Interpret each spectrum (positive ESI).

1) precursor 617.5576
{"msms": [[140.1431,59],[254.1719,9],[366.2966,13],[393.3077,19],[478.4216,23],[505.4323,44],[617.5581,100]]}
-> Reads as inorganic or metal-containing ion. A better scan would help confirm this. Estimated probability 0.78. Observed at 1040 s.

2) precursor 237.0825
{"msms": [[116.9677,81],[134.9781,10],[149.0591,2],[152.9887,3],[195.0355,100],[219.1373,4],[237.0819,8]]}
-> Probably not a sample metabolite as such: calcium adduct ion, CaC8H21O3S+. Estimated probability 0.93. Observed at 1041 s.

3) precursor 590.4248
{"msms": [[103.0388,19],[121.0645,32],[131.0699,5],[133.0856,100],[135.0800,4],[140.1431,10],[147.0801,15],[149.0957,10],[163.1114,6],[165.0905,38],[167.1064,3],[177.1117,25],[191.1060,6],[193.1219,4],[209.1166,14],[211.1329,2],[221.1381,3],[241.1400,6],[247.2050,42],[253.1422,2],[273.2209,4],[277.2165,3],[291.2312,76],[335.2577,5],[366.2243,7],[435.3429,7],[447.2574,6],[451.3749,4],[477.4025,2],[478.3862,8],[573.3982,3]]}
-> Tentatively CCCCCCCCCc1ccc(OCCOCCOCCOCCOCCOCCOCCOCCO)cc1 or a related isomer (C31H56O9, [M+NH4]+). Estimated probability 0.51. Observed at 1044 s.
Structure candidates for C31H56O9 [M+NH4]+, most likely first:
  CCCCCCCCCc1ccc(OCCOCCOCCOCCOCCOCCOCCOCCO)cc1 (26%)
  CCCCCCC(C)(C)c1ccc(OCCOCCOCCOCCOCCOCCOCCOCCO)cc1 (11%)
  not listed (63%)
Annotated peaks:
  478.3862 C29H52NO4+
  451.3749 C28H51O4+
  447.2574 C22H39O9+
  291.2312 C19H31O2+
  273.2209 C19H29O+
  247.2050 C17H27O+
  209.1166 C12H17O3+
  193.1219 C12H17O2+
  191.1060 C12H15O2+
  165.0905 C10H13O2+
  163.1114 C11H15O+
  149.0957 C10H13O+
  147.0801 C10H11O+
  131.0699 C6H11O3+
  121.0645 C8H9O+
  103.0388 C4H7O3+

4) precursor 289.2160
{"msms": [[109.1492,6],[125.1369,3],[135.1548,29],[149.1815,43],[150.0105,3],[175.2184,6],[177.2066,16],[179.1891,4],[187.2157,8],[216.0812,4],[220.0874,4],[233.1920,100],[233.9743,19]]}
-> The ion is C19H29O2+. A better scan would help confirm this. Observed at 1049 s.

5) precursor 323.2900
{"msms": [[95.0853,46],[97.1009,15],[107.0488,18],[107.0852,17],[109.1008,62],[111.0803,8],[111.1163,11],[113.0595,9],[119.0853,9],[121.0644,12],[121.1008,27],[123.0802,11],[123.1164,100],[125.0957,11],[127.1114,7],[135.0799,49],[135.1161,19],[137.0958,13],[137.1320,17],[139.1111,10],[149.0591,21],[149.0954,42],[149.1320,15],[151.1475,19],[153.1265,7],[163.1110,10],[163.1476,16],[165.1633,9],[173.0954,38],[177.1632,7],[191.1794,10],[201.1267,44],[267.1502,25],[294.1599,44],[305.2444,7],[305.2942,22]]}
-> Ion formula probably C21H39O2+. Estimated probability 0.79. Observed at 1054 s.
Annotated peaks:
  191.1794 C14H23+
  177.1632 C13H21+
  165.1633 C12H21+
  163.1476 C12H19+
  163.1110 C11H15O+
  153.1265 C10H17O+
  151.1475 C11H19+
  149.1320 C11H17+
  149.0954 C10H13O+
  139.1111 C9H15O+
  137.1320 C10H17+
  137.0958 C9H13O+
  135.1161 C10H15+
  135.0799 C9H11O+
  127.1114 C8H15O+
  125.0957 C8H13O+
  123.1164 C9H15+
  123.0802 C8H11O+
  121.1008 C9H13+
  121.0644 C8H9O+
  119.0853 C9H11+
  113.0595 C6H9O2+
  111.1163 C8H15+
  111.0803 C7H11O+
  109.1008 C8H13+
  107.0852 C8H11+
  107.0488 C7H7O+
  97.1009 C7H13+
  95.0853 C7H11+

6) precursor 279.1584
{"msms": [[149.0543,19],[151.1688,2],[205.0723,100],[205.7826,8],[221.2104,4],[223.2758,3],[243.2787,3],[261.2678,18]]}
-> The ion is C16H23O4+. A better scan would help confirm this. Much of the strong signal is not assigned to this ion. Observed at 1057 s.

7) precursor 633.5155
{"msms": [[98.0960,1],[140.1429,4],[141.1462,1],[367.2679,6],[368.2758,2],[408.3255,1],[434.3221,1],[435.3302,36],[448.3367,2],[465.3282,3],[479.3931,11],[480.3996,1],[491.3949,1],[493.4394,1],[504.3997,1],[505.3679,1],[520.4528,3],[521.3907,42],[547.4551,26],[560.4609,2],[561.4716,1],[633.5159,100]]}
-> Reads as inorganic or metal-containing ion. A better scan would help confirm this. Estimated probability 0.77. Observed at 1058 s.

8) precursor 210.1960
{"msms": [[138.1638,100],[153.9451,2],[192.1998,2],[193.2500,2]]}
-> The ion is C12H24N3+. A better scan would help confirm this. Much of the strong signal is not assigned to this ion. Observed at 1061 s.

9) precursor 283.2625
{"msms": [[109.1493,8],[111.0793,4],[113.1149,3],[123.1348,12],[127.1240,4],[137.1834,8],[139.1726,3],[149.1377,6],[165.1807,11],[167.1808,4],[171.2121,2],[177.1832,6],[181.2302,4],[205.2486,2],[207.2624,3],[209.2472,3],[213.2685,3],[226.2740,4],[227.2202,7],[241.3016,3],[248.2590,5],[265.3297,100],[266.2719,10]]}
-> Ion formula probably C18H35O2+. Much of the strong signal is not assigned to this ion. Observed at 1062 s.

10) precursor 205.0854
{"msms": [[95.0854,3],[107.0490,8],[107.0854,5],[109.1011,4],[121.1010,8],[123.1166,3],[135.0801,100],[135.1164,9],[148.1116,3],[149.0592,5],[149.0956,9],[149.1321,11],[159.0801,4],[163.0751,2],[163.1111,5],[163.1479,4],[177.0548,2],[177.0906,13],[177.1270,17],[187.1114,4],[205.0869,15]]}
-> Ion formula probably C12H13O3+. Estimated probability 0.71. Observed at 1062 s.
Annotated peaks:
  205.0869 C12H13O3+ precursor
  177.0906 C11H13O2+
  159.0801 C11H11O+
  149.0956 C10H13O+
  149.0592 C9H9O2+
  135.0801 C9H11O+
  121.1010 C9H13+
  107.0854 C8H11+
  107.0490 C7H7O+

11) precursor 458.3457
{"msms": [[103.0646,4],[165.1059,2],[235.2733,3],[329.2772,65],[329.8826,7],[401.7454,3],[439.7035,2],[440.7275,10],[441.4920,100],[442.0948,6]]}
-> The ion is C25H48NO6+. A better scan would help confirm this. Much of the strong signal is not assigned to this ion. Observed at 1064 s.

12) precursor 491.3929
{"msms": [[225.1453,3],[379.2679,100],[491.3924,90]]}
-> Tentative formulas, best first: C28H51N4O3+, score 0.25. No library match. Observed at 1066 s.

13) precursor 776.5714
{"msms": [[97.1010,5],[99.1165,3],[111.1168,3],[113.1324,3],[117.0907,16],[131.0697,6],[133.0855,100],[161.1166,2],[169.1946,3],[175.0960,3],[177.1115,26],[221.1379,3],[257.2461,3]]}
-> Tentatively CCCCCCCCCCCCOCCOCCOCCOCCOCCOCCOCCOCCOCCOCCOCCOCCOCCO or a related isomer (C38H78O14, [M+NH4]+). Class: Organooxygen compounds. Estimated probability 0.57. Observed at 1067 s.
Structure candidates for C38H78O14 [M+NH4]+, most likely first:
  CCCCCCCCCCCCOCCOCCOCCOCCOCCOCCOCCOCCOCCOCCOCCOCCOCCO (57%)
  not listed (43%)
Annotated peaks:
  177.1115 C8H17O4+
  133.0855 C6H13O3+
  131.0697 C6H11O3+
  117.0907 C6H13O2+
  97.1010 C7H13+

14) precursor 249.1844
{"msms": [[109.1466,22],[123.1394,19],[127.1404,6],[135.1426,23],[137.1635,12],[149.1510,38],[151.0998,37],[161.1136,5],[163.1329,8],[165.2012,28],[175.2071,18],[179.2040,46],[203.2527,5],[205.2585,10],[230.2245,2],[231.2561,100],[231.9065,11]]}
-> The ion is C16H25O2+. A better scan would help confirm this. Much of the strong signal is not assigned to this ion. Observed at 1072 s.

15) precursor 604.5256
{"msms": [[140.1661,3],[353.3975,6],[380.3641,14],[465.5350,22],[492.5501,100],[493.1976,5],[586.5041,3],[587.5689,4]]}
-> Tentative formulas, best first: C38H70NO4+, score 0.41. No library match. Observed at 1073 s.

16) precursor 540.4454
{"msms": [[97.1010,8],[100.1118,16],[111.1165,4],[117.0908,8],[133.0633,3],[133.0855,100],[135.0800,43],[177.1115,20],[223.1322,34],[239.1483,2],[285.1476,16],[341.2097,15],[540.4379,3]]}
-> Ion C28H62NO8+, likely [M+NH4]+ of C28H58O8; structure open. Estimated probability 0.81. Observed at 1074 s.
Structure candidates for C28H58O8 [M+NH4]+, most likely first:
  CCCCCCCCCCCCCCOCCOCCOCCOCCOCCOCCOCCO (21%)
  not listed (79%)
Annotated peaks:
  223.1322 C13H19O3+
  135.0800 C9H11O+
  117.0908 C6H13O2+
  97.1010 C7H13+

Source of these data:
Sample origin: Homo sapiens
MS platform: LTQ Orbitrap Velos
Method: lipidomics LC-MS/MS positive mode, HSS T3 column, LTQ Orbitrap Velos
Time: 24 h
Material: primary human airway epithelial cells
Treatment: icMERS-CoV infection
Study: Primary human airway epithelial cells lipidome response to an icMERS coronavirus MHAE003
